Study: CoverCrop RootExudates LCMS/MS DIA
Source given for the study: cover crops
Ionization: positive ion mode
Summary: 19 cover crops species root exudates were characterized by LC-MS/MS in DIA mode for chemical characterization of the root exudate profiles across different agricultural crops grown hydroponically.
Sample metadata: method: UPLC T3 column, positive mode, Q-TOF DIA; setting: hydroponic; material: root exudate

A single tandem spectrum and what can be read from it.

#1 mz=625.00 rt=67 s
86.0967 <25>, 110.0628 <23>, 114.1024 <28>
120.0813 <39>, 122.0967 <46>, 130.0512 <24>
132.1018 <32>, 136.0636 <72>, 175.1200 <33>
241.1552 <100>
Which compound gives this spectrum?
Likely inorganic or metal-containing ion. A better scan would help confirm this.
